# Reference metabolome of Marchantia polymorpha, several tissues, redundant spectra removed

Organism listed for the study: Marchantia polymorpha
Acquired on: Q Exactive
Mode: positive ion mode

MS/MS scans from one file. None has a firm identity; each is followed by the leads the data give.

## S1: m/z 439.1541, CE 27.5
439.1545 (47, C28H23O5+ precursor), 227.0699 (19, C14H11O3+), 226.0622 (21, C14H10O3+•), 213.0909 (100, C14H13O2+), 199.0765 (8, C13H11O2+), 195.0815 (9, C14H11O+), 142.0783 (9), 107.0498 (9, C7H7O+), 91.0547 (28, C7H7+), 65.0395 (7, C5H5+)
Interpretation: Ion formula probably C28H23O5+.

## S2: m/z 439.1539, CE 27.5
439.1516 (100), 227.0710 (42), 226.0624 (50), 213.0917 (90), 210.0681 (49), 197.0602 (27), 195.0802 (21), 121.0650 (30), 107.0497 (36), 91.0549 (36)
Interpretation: Fragments with one fitting formula: 121.0650 C8H9O+, 107.0497 C7H7O+, 91.0549 C7H7+.

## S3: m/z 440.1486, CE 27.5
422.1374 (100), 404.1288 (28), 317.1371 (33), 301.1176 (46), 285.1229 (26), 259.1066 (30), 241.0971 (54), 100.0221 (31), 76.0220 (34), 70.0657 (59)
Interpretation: Losses from the precursor: 2 H2O to 404.1288. Fragments with one fitting formula: 70.0657 C4H8N+.

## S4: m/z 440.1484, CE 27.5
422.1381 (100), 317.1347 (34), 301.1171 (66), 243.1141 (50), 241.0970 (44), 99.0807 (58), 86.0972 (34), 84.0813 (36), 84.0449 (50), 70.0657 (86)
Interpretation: Losses from the precursor: H2O to 422.1381. Tentative formulas, best first: C19H26N3O7S+ 0.67. If right, neutral C19H25N3O7S, [M+H]+. If C19H26N3O7S+: fragments: 422.1381 C19H24N3O6S+, 317.1347 C13H21N2O7+, 243.1141 C14H15N2O2+, 241.0970 C14H13N2O2+, 99.0807 C6H11O+, 86.0972 C5H12N+, 84.0813 C5H10N+, 84.0449 C4H6NO+, 70.0657 C4H8N+.

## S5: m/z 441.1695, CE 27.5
441.1650 (9), 347.1266 (19), 329.1155 (13), 229.0862 (9, C14H13O3+), 121.0650 (100, C8H9O+), 107.0493 (16, C7H7O+), 103.0548 (9, C8H7+), 95.0495 (9, C6H7O+), 93.0703 (18, C7H9+), 91.0548 (12, C7H7+)
Interpretation: Ion formula probably C28H25O5+.

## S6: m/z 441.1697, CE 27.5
441.1697 (100, C28H25O5+ precursor), 423.1606 (17, C28H23O4+), 239.1082 (17, C16H15O2+), 227.0697 (14), 225.0909 (27, C15H13O2+), 213.0910 (17, C14H13O2+), 211.0754 (42, C14H11O2+), 197.0596 (29, C13H9O2+), 107.0496 (18, C7H7O+), 91.0548 (15, C7H7+)
Interpretation: Likely formula C28H24O5 ([M+H]+, ion C28H25O5+).

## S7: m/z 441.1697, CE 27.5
441.1693 (100, C28H25O5+ precursor), 229.0869 (27, C14H13O3+), 228.0770 (22), 227.0695 (45), 211.0755 (85, C14H11O2+), 199.0749 (21, C13H11O2+), 121.0651 (31, C8H9O+), 107.0497 (70, C7H7O+), 95.0860 (24, C7H11+), 91.0546 (34, C7H7+)
Interpretation: Ion formula probably C28H25O5+.
Chance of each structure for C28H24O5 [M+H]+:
- 0.12 Oc1ccc(CCc2cccc3c2C(c2cc(O)cc(O)c2)C(c2ccc(O)cc2)O3)cc1
- 0.88 something else

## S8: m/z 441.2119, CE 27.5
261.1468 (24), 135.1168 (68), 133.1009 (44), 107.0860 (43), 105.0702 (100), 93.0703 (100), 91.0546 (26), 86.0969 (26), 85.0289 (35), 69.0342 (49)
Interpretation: Fragments with one fitting formula: 135.1168 C10H15+, 107.0860 C8H11+, 105.0702 C8H9+, 93.0703 C7H9+, 91.0546 C7H7+, 86.0969 C5H12N+, 85.0289 C4H5O2+, 69.0342 C4H5O+.

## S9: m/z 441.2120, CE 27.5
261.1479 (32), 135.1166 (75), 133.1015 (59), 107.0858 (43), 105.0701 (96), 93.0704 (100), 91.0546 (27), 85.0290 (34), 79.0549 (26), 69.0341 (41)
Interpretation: Fragments with one fitting formula: 133.1015 C10H13+, 107.0858 C8H11+, 105.0701 C8H9+, 93.0704 C7H9+, 91.0546 C7H7+, 85.0290 C4H5O2+, 79.0549 C6H7+, 69.0341 C4H5O+.

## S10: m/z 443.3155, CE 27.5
317.2472 (59), 137.1327 (13, C10H17+), 123.1169 (11, C9H15+), 109.1014 (18, C8H13+), 109.0652 (19, C7H9O+), 97.1020 (12, C7H13+), 95.0860 (100, C7H11+), 81.0705 (21, C6H9+), 69.0705 (15, C5H9+), 67.0548 (16, C5H7+)
Interpretation: Tentatively Chaxine E, CC(C)C(C)CCC(C)C1CCC2C(=CC(=O)OC3(C)CCC=CC3=O)C(=O)CCC21C or a related isomer (C28H42O4, [M+H]+). Likely class: Prenol lipids.
Chance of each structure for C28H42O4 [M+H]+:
- 0.33 Chaxine E, CC(C)C(C)CCC(C)C1CCC2C(=CC(=O)OC3(C)CCC=CC3=O)C(=O)CCC21C
- 0.67 something else

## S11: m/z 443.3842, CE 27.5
130.1227 (100, C7H16NO+), 71.0498 (36, C4H7O+), 60.0816 (21, C3H10N+)
Interpretation: Ion formula probably C25H51N2O4+.

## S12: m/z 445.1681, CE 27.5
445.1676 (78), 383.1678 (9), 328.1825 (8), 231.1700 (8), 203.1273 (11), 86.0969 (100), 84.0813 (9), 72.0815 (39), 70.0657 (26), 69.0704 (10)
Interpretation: Fragments with one fitting formula: 86.0969 C5H12N+, 84.0813 C5H10N+, 72.0815 C4H10N+, 70.0657 C4H8N+, 69.0704 C5H9+.

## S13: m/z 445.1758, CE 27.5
427.1642 (14), 365.1638 (23, C22H23NO4+•), 188.0706 (98, C11H10NO2+), 170.0600 (10, C11H8NO+), 146.0601 (100, C9H8NO+), 144.0808 (21, C10H10N+), 132.0808 (16, C9H10N+), 130.0652 (34, C9H8N+), 118.0655 (55, C8H8N+), 107.0497 (10, C7H7O+)
Interpretation: Likely formula C26H24N2O5 ([M+H]+, ion C26H25N2O5+).

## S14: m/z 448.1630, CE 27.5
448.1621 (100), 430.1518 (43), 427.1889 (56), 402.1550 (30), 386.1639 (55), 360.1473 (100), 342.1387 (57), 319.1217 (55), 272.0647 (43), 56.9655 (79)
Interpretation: Losses from the precursor: C5H7NO3 to 319.1217.

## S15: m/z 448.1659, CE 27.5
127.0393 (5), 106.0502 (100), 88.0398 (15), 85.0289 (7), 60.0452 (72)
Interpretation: Fragments with one fitting formula: 127.0393 C6H7O3+, 106.0502 C3H8NO3+, 88.0398 C3H6NO2+, 85.0289 C4H5O2+.
